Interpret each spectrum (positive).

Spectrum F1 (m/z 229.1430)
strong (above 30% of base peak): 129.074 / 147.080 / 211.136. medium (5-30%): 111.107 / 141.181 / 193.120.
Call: Tentative composition C12H21O4+. A better scan would help confirm this. Retention time: 6.6 min.

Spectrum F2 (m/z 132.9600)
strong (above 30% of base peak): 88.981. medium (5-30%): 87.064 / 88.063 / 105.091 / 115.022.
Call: Reads as inorganic or metal-containing ion. A better scan would help confirm this. Estimated probability 0.78. Retention time: 6.6 min.

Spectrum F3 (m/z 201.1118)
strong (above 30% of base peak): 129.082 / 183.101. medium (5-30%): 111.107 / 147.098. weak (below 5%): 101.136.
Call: Tentative composition C10H17O4+. A better scan would help confirm this. Much of the strong signal is not assigned to this ion. Retention time: 6.6 min.

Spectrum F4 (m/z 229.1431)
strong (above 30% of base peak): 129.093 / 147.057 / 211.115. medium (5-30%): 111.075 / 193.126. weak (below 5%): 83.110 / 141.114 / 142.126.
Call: Tentative composition C12H21O4+. A better scan would help confirm this. Much of the strong signal is not assigned to this ion. Retention time: 6.6 min.

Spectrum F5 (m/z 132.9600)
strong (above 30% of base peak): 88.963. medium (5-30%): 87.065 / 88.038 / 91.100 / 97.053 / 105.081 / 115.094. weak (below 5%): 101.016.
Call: Reads as inorganic or metal-containing ion. A better scan would help confirm this. Estimated probability 0.78. Retention time: 6.6 min.

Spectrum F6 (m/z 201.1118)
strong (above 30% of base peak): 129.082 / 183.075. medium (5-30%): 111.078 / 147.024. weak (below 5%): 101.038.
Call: Tentative composition C10H17O4+. A better scan would help confirm this. Much of the strong signal is not assigned to this ion. Retention time: 6.6 min.

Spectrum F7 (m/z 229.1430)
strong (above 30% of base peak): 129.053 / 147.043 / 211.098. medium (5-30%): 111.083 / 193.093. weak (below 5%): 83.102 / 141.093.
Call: Tentative composition C12H21O4+. A better scan would help confirm this. Much of the strong signal is not assigned to this ion. Retention time: 6.6 min.

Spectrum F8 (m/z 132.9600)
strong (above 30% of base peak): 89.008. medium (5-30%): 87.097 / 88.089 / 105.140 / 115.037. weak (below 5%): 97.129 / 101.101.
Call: Reads as inorganic or metal-containing ion. A better scan would help confirm this. Estimated probability 0.78. Retention time: 6.6 min.

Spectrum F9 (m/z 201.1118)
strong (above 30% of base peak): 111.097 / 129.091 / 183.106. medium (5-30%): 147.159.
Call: Tentative composition C10H17O4+. A better scan would help confirm this. Much of the strong signal is not assigned to this ion. Retention time: 6.6 min.

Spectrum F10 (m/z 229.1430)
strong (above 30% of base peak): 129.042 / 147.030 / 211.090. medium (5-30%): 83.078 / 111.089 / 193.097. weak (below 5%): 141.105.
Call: Tentative composition C12H21O4+. A better scan would help confirm this. Much of the strong signal is not assigned to this ion. Retention time: 6.6 min.

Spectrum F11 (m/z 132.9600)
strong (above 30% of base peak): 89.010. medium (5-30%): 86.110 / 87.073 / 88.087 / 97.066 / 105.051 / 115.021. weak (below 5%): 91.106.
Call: Reads as inorganic or metal-containing ion. A better scan would help confirm this. Estimated probability 0.78. Retention time: 6.6 min.

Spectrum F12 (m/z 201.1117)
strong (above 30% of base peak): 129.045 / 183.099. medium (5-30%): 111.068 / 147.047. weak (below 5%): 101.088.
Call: Tentative composition C10H17O4+. A better scan would help confirm this. Much of the strong signal is not assigned to this ion. Retention time: 6.6 min.

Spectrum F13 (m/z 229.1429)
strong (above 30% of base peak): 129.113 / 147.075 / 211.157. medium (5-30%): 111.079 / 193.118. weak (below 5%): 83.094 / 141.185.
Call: Tentative composition C12H21O4+. A better scan would help confirm this. Much of the strong signal is not assigned to this ion. Retention time: 6.6 min.

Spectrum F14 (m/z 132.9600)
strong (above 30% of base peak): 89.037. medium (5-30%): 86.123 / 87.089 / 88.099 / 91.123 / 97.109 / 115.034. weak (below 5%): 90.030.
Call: Reads as inorganic or metal-containing ion. A better scan would help confirm this. Estimated probability 0.78. Retention time: 6.6 min.

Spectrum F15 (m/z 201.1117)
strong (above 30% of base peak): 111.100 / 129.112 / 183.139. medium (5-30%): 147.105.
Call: Tentative composition C10H17O4+. A better scan would help confirm this. Much of the strong signal is not assigned to this ion. Retention time: 6.7 min.

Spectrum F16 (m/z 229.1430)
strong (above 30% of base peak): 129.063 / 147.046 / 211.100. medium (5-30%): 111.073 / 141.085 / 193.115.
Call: Tentative composition C12H21O4+. A better scan would help confirm this. Much of the strong signal is not assigned to this ion. Retention time: 6.7 min.

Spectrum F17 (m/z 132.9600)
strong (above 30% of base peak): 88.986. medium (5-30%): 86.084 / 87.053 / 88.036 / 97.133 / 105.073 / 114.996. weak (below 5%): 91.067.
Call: Reads as inorganic or metal-containing ion. Estimated probability 0.80. Retention time: 6.7 min.

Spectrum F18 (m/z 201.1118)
strong (above 30% of base peak): 129.070 [C10H9+] / 183.096. medium (5-30%): 111.045 [C6H7O2+] / 147.086. weak (below 5%): 101.086.
Call: Tentative composition C10H17O4+. A better scan would help confirm this. Estimated probability 0.71. Retention time: 6.7 min.

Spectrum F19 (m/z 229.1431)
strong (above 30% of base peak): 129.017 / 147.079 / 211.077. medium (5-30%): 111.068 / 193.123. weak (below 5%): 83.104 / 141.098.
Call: Tentative composition C12H21O4+. A better scan would help confirm this. Much of the strong signal is not assigned to this ion. Retention time: 6.7 min.

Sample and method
Species: Homo sapiens
Acquired on: LTQ Orbitrap Velos (Thermo Scientific)
Material: maternal plasma
Project: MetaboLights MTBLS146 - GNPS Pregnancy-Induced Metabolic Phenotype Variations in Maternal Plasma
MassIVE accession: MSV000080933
